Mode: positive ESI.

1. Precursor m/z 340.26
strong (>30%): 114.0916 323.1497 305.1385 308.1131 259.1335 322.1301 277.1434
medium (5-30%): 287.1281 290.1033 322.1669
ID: By mass alone: 114.0916 C6H12NO+. Observed at 5.2 min.

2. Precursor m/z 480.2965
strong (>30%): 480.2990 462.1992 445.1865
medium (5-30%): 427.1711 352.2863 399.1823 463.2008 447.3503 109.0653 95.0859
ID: By mass alone: 109.0653 C7H9O+, 95.0859 C7H11+. Observed at 6.1 min.

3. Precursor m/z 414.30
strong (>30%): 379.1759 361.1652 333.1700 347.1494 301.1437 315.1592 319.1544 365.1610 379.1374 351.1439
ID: Unassigned. Observed at 6.2 min.

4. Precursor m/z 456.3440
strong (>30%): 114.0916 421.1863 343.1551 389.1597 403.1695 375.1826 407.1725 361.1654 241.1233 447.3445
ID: By mass alone: 114.0916 C6H12NO+. Observed at 6.9 min.

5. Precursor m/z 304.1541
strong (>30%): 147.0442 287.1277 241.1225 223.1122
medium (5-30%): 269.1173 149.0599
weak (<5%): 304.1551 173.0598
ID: Not annotated. Observed at 8.4 min.

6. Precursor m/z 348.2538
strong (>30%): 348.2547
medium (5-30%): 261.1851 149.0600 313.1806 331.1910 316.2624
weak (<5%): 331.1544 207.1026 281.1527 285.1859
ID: Unassigned. Observed at 8.4 min.

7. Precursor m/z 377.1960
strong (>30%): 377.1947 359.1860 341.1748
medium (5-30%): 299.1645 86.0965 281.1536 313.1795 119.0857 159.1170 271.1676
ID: By mass alone: 159.1170 C12H15+, 119.0857 C9H11+, 86.0965 C5H12N+. Often a marker: 86.0965 (leucine or isoleucine immonium); isomers are possible. Observed at 8.4 min.

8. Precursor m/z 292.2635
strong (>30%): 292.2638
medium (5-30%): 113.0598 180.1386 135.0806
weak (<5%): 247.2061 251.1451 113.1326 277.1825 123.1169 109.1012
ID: By mass alone: 135.0806 C9H11O+, 113.1326 C8H17+. Observed at 8.7 min.

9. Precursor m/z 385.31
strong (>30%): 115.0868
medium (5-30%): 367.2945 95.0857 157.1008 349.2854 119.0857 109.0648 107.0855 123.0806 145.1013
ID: By mass alone: 145.1013 C11H13+, 123.0806 C8H11O+, 119.0857 C9H11+, 115.0868 C5H11N2O+, 109.0648 C7H9O+, 107.0855 C8H11+, 95.0857 C7H11+. Observed at 8.8 min.

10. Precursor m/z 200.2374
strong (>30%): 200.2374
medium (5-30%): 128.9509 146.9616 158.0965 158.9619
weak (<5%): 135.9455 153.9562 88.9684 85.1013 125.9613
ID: By mass alone: 85.1013 C6H13+. Observed at 9.0 min.

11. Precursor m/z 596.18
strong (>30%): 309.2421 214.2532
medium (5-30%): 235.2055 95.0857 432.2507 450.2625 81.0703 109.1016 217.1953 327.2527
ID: By mass alone: 109.1016 C8H13+, 95.0857 C7H11+, 81.0703 C6H9+. Observed at 9.2 min.

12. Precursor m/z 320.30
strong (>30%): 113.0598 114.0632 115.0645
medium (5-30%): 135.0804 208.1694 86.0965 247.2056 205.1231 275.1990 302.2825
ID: By mass alone: 113.0598 C6H9O2+, 86.0965 C5H12N+. Observed at 9.3 min.

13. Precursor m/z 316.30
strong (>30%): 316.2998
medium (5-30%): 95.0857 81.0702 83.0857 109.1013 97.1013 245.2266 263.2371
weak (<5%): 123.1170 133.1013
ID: By mass alone: 133.1013 C10H13+, 123.1170 C9H15+, 109.1013 C8H13+, 97.1013 C7H13+, 95.0857 C7H11+, 83.0857 C6H11+, 81.0702 C6H9+. Observed at 9.5 min.

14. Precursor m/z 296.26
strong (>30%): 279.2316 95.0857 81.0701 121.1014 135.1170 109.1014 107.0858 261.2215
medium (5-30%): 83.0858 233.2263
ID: By mass alone: 135.1170 C10H15+, 121.1014 C9H13+, 109.1014 C8H13+, 107.0858 C8H11+, 95.0857 C7H11+, 83.0858 C6H11+, 81.0701 C6H9+. Observed at 11.3 min.

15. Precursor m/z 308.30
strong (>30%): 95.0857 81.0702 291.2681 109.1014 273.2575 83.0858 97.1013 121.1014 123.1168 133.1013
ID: By mass alone: 97.1013 C7H13+, 95.0857 C7H11+, 83.0858 C6H11+, 81.0702 C6H9+. Observed at 11.6 min.

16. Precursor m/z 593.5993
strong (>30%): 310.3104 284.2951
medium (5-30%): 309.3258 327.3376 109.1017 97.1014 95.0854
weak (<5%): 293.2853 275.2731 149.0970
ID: By mass alone: 109.1017 C8H13+, 97.1014 C7H13+, 95.0854 C7H11+. Observed at 11.7 min.

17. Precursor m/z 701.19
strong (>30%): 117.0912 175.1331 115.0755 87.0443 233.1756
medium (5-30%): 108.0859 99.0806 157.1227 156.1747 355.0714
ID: By mass alone: 157.1227 C9H17O2+, 156.1747 C10H22N+, 117.0912 C6H13O2+, 115.0755 C6H11O2+, 99.0806 C6H11O+, 87.0443 C4H7O2+. Observed at 12.0 min.

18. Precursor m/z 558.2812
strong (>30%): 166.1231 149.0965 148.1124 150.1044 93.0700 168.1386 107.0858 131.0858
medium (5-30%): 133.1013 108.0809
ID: By mass alone: 168.1386 C10H18NO+, 166.1231 C10H16NO+, 149.0965 C10H13O+, 148.1124 C10H14N+, 133.1013 C10H13+, 131.0858 C10H11+, 108.0809 C7H10N+, 107.0858 C8H11+, 93.0700 C7H9+. Observed at 12.1 min.

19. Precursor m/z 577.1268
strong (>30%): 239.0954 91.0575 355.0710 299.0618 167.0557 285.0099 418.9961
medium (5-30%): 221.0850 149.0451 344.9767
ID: Reads as siloxane background ion. Observed at 12.4 min.

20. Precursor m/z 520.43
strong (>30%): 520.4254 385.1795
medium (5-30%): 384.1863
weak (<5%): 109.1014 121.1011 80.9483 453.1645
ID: By mass alone: 121.1011 C9H13+, 109.1014 C8H13+. Observed at 12.4 min.

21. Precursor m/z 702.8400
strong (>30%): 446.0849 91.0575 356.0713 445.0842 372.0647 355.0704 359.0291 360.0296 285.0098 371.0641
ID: Not annotated. Observed at 12.5 min.

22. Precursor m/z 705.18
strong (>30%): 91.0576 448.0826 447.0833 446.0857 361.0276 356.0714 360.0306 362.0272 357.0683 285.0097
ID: Unassigned. Observed at 12.5 min.

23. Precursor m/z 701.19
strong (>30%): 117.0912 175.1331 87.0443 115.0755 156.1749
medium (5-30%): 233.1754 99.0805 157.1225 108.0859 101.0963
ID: By mass alone: 157.1225 C9H17O2+, 156.1749 C10H22N+, 117.0912 C6H13O2+, 115.0755 C6H11O2+, 101.0963 C6H13O+, 99.0805 C6H11O+, 87.0443 C4H7O2+. Observed at 12.5 min.

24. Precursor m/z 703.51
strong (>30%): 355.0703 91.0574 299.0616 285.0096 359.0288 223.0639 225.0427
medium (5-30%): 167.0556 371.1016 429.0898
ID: Not annotated. Observed at 12.8 min.

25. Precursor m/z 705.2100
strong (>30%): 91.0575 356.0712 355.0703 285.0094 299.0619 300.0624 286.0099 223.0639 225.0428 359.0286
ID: Reads as siloxane background ion. Observed at 12.8 min.

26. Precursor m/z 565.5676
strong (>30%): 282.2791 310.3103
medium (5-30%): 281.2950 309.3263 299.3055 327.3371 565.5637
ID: No confident match or formula. Observed at 12.9 min.

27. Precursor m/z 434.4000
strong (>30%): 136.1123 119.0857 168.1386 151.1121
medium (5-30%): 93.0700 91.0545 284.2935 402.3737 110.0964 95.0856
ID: By mass alone: 168.1386 C10H18NO+, 151.1121 C10H15O+, 136.1123 C9H14N+, 119.0857 C9H11+, 110.0964 C7H12N+, 95.0856 C7H11+, 93.0700 C7H9+, 91.0545 C7H7+. Often a marker: 91.0545 (benzyl or tropylium); isomers are possible. Observed at 13.0 min.

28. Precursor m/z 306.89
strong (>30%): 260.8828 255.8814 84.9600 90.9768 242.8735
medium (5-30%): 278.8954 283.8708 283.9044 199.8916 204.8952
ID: Reads as inorganic or metal-containing ion. Observed at 13.1 min.

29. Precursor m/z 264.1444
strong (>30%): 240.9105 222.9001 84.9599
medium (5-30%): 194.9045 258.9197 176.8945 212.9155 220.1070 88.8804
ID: Reads as inorganic or metal-containing ion. Observed at 14.9 min.

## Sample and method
Source given for the study: environmental samples
Acquired on: Q Exactive
Preparation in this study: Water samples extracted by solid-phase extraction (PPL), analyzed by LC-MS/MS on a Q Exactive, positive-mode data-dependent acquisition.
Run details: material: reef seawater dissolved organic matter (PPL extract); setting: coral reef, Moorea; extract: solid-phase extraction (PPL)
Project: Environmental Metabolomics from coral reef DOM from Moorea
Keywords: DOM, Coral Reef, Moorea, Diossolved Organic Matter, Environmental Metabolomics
